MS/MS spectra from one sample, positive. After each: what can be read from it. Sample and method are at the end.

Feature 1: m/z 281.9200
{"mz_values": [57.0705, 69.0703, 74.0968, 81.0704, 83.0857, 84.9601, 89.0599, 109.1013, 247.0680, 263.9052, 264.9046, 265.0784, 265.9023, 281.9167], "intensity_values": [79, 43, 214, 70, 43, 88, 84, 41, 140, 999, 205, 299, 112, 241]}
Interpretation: Fragments with one fitting formula: 81.0704 C6H9+, 74.0968 C4H12N+, 57.0705 C4H9+. No formula scored well. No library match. Elutes at 54 s.

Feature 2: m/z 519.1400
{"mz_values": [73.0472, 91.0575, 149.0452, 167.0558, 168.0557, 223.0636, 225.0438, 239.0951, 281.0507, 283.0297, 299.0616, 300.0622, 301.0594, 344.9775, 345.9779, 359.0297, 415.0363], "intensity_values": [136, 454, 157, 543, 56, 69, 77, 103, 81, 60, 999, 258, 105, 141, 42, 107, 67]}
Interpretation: Reads as siloxane background ion. (p = 0.95). Elutes at 54 s.

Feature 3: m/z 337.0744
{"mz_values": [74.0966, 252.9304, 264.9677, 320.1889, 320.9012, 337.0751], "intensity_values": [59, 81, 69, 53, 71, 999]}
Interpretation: Reads as inorganic or metal-containing ion. (p = 0.65). Elutes at 55 s.

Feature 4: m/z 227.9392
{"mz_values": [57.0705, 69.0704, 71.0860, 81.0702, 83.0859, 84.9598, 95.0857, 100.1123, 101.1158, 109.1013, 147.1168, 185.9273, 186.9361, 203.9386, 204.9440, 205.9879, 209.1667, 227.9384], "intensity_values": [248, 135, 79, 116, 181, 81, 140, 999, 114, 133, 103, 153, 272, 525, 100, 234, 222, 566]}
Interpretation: No formula scored well. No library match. Elutes at 55 s.

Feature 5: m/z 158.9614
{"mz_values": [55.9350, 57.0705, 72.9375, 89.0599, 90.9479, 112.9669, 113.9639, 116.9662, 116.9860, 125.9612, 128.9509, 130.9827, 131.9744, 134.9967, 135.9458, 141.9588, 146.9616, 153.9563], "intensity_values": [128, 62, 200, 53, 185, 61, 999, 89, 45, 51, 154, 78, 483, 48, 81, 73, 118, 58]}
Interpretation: Reads as inorganic or metal-containing ion. (p = 0.80). Elutes at 56 s.

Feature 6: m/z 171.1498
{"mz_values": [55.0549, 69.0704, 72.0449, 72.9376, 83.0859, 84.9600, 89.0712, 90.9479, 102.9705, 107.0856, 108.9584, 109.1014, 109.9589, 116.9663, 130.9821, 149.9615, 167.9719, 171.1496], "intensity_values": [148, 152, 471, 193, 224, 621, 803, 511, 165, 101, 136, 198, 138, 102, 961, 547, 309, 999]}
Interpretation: Ion formula probably C9H19N2O+. This scan alone may not settle the call. Some main peaks are unassigned, so the spectrum may be mixed. Elutes at 56 s.

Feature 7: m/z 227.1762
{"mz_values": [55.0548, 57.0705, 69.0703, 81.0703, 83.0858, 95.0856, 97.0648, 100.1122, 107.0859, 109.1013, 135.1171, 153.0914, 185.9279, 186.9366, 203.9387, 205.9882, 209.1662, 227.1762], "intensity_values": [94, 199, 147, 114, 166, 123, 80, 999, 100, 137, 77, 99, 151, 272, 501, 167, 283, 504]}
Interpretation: Ion formula probably C12H23N2O2+. (p = 0.60). Elutes at 56 s.
Peak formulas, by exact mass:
m/z 227.1762 C12H23N2O2+ (precursor)
m/z 209.1662 C12H21N2O+ loss of H2O
m/z 153.0914 C9H13O2+ loss of C3H10N2
m/z 135.1171 C10H15+ loss of C2H8N2O2
m/z 109.1013 C8H13+
m/z 107.0859 C8H11+
m/z 100.1122 C6H14N+
m/z 97.0648 C6H9O+
m/z 95.0856 C7H11+
m/z 83.0858 C6H11+
m/z 81.0703 C6H9+
m/z 69.0703 C5H9+
m/z 57.0705 C4H9+
m/z 55.0548 C4H7+

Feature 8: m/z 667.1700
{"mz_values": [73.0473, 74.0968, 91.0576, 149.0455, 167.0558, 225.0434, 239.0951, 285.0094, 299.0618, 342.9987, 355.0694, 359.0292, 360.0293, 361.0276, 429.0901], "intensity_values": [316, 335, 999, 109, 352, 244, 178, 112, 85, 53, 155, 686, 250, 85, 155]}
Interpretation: Reads as siloxane background ion. (p = 0.95). Elutes at 57 s.

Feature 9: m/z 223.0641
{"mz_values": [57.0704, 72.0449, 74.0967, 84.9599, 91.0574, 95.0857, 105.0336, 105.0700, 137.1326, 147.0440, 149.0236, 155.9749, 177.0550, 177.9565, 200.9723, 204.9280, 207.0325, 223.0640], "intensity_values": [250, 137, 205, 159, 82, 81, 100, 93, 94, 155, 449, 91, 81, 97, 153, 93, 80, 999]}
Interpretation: Fragments with one fitting formula: 105.0700 C8H9+, 95.0857 C7H11+, 57.0704 C4H9+. No formula scored well. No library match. Elutes at 57 s.

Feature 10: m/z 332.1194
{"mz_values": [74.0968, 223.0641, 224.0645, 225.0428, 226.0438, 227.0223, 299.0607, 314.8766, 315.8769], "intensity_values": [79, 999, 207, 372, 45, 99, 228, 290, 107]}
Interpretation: Reads as siloxane background ion. (p = 0.95). Elutes at 57 s.

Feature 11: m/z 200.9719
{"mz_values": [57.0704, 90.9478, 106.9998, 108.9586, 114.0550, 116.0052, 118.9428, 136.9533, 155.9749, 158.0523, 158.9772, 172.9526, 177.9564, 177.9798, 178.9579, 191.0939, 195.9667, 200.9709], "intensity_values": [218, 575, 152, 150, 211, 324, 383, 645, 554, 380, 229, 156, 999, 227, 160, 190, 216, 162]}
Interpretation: Reads as inorganic or metal-containing ion. (p = 0.80). Elutes at 58 s.

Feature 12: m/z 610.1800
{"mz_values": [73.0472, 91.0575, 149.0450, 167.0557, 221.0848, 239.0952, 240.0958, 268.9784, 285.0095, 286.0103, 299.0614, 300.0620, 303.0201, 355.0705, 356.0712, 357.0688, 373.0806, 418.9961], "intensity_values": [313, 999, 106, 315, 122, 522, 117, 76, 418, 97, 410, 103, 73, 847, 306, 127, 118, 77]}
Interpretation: Reads as siloxane background ion. (p = 0.95). Elutes at 59 s.

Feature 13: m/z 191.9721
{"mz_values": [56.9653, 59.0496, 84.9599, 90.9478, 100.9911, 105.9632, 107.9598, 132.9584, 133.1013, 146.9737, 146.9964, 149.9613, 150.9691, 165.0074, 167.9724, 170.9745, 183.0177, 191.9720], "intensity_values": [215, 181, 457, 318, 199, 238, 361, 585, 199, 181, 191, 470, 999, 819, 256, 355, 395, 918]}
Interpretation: Precursor loses C2H2O to 149.9613. No formula scored well. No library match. Elutes at 59 s.

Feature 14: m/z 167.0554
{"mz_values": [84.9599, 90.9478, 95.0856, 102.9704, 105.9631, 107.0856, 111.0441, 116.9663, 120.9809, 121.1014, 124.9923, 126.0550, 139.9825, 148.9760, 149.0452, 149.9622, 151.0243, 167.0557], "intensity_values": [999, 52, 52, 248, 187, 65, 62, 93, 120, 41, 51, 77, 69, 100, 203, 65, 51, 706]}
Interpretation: Ion formula probably C6H7N4O2+. This spectrum alone may not be enough to confirm it. Some main peaks are unassigned, so the spectrum may be mixed. Elutes at 59 s.

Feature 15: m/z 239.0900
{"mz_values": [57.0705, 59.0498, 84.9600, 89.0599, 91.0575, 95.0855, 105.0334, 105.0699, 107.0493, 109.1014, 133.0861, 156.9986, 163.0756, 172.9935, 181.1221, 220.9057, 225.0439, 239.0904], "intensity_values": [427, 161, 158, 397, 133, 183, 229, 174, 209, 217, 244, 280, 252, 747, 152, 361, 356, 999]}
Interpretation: Fragments with one fitting formula: 109.1014 C8H13+, 105.0699 C8H9+, 95.0855 C7H11+, 89.0599 C4H9O2+, 59.0498 C3H7O+, 57.0705 C4H9+. Commonly read as 89.0599 (polyethylene glycol unit), though other structures fit. No formula scored well. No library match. Elutes at 60 s.

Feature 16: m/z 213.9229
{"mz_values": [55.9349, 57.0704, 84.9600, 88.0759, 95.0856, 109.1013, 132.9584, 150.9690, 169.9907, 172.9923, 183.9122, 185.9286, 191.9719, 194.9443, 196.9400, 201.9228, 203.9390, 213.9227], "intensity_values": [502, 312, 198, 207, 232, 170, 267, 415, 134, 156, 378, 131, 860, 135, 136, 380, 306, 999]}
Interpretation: Precursor loses CO to 185.9286, CH2O to 183.9122. No formula scored well. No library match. Elutes at 60 s.

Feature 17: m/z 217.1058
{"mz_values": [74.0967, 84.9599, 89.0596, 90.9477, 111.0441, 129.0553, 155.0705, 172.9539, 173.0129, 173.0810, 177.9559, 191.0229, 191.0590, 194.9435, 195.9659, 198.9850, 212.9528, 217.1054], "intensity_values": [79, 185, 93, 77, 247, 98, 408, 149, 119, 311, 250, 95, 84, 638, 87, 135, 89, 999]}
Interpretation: Ion formula probably C9H14N4NaO+. Elutes at 60 s.

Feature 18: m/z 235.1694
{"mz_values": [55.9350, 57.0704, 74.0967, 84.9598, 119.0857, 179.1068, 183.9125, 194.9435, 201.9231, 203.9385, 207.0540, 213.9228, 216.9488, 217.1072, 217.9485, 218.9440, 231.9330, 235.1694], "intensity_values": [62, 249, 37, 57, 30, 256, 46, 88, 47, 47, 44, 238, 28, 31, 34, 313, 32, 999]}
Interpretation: Ion C15H23O2+, likely [M+H]+ of C15H22O2; structure open. Elutes at 62 s.

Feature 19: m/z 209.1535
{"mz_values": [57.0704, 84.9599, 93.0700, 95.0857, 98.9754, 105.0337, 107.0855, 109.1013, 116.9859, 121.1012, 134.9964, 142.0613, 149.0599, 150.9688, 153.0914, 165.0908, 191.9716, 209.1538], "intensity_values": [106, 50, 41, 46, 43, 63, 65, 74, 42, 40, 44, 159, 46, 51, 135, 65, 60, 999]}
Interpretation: Ion C13H21O2+, likely [M+H]+ of C13H20O2; structure open. (p = 0.78). Elutes at 62 s.
Peak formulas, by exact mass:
m/z 209.1538 C13H21O2+ (precursor)
m/z 165.0908 C10H13O2+ loss of C3H8
m/z 153.0914 C9H13O2+ loss of C4H8
m/z 121.1012 C9H13+ loss of C4H8O2
m/z 109.1013 C8H13+
m/z 107.0855 C8H11+
m/z 105.0337 C7H5O+
m/z 95.0857 C7H11+
m/z 93.0700 C7H9+
m/z 57.0704 C4H9+

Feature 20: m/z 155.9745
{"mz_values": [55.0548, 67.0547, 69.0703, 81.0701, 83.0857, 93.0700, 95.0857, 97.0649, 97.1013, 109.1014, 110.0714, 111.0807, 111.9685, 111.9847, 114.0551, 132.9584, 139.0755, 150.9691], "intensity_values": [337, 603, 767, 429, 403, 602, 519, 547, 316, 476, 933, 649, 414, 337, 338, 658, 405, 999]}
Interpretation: Precursor loses CO2 to 111.9847. No formula scored well. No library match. Elutes at 63 s.

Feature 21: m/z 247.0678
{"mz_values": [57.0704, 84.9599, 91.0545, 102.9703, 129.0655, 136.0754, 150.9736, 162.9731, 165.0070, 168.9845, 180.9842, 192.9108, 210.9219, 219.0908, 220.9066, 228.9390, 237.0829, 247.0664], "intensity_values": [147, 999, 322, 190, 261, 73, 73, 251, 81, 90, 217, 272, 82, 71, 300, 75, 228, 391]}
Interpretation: Fragments with one fitting formula: 129.0655 C5H9N2O2+, 91.0545 C7H7+, 57.0704 C4H9+. Commonly read as 91.0545 (benzyl or tropylium), though other structures fit. No formula scored well. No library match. Elutes at 63 s.

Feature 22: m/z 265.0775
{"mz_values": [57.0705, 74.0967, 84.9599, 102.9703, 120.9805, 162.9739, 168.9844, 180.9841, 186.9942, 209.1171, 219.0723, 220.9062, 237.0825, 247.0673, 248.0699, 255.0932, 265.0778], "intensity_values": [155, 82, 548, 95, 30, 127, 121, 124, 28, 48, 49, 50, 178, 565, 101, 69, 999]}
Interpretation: Reads as calcium adduct ion (CaC9H21O4S+). (p = 0.50). Elutes at 65 s.

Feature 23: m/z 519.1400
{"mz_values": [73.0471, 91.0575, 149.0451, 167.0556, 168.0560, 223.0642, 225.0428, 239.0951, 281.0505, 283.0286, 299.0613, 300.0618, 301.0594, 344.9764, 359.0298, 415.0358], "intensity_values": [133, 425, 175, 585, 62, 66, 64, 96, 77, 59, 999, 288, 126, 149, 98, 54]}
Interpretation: Reads as siloxane background ion. (p = 0.95). Elutes at 65 s.

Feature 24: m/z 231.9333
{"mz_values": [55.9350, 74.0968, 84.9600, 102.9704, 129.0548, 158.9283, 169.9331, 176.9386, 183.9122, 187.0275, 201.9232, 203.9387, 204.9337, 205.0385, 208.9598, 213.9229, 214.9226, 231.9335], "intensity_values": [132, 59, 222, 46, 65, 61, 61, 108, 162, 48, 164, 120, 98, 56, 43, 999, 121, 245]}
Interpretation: Reads as inorganic or metal-containing ion. This scan alone may not settle the call. (p = 0.78). Elutes at 65 s.

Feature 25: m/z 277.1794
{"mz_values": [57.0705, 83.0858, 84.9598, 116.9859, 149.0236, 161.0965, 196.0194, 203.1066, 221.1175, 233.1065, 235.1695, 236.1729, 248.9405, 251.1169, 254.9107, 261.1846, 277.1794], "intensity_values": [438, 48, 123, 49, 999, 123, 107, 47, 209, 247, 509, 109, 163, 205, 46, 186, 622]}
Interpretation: Ion C17H25O3+, likely [M+H]+ of C17H24O3; structure open. (p = 0.82). Elutes at 65 s.
Peak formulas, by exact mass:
m/z 277.1794 C17H25O3+ (precursor)
m/z 235.1695 C15H23O2+ loss of C2H2O
m/z 221.1175 C13H17O3+ loss of C4H8
m/z 203.1066 C13H15O2+ loss of C4H10O
m/z 161.0965 C11H13O+
m/z 149.0236 C8H5O3+
m/z 83.0858 C6H11+
m/z 57.0705 C4H9+

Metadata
Instrument: Q Exactive
Preparation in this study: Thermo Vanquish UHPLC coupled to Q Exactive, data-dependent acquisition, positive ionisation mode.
Sample metadata: method: Q Exactive, Vanquish, DDA, positive mode
Data set: cyclic peptide 94NPD2 - positive mode
